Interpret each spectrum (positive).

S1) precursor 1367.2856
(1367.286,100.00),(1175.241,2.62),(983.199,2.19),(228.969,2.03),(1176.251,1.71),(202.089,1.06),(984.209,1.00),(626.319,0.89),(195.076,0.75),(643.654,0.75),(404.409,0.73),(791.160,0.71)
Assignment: Tentatively O=C1OCCOC(=O)c2ccc(cc2)C(=O)OCCOC(=O)c2ccc(cc2)C(=O)OCCOC(=O)c2ccc(cc2)C(=O)OCCOC(=O)c2ccc(cc2)C(=O)OCCOC(=O)c2ccc(cc2)C(=O)OCCOC(=O)c2ccc(cc2)C(=O)OCCOC(=O)c2ccc1cc2 or a related isomer (C70H56O28, [M+Na]+). Another ion of the same compound would help confirm this. Observed at 262 s. CE 23.

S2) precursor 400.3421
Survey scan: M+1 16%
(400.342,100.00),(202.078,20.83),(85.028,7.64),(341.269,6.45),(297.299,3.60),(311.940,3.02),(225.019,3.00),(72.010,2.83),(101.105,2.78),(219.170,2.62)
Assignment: Ion formula C23H46NO4+; adduct and structure open. A better scan would help confirm this. Observed at 265 s. CE 23.

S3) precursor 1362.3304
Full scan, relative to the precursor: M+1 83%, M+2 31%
(1345.304,100.00) = C70H57O28+,(769.175,22.40),(577.134,19.82),(193.050,18.97) = C10H9O4+,(385.092,18.31) = C20H17O8+,(1346.308,12.92),(770.176,1.43),(202.078,1.23)
Assignment: Tentatively O=C1OCCOC(=O)c2ccc(cc2)C(=O)OCCOC(=O)c2ccc(cc2)C(=O)OCCOC(=O)c2ccc(cc2)C(=O)OCCOC(=O)c2ccc(cc2)C(=O)OCCOC(=O)c2ccc(cc2)C(=O)OCCOC(=O)c2ccc(cc2)C(=O)OCCOC(=O)c2ccc1cc2 or a related isomer (C70H56O28, [M+NH4]+). Observed at 266 s. CE 23.
Candidates for C70H56O28 [M+NH4]+, with the chance of each: O=C1OCCOC(=O)c2ccc(cc2)C(=O)OCCOC(=O)c2ccc(cc2)C(=O)OCCOC(=O)c2ccc(cc2)C(=O)OCCOC(=O)c2ccc(cc2)C(=O)OCCOC(=O)c2ccc(cc2)C(=O)OCCOC(=O)c2ccc(cc2)C(=O)OCCOC(=O)c2ccc1cc2: 0.18 | none of these: 0.82

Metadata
Organism or sample type: Homo sapiens
Mass spectrometer: Thermo Orbitrap Exploris 240
Sample: treatment: mock infection; strain: HFF-hTERT fibroblasts; material: cultured fibroblast cells; time: 72 hours post infection; infection status: Uninfected
Project: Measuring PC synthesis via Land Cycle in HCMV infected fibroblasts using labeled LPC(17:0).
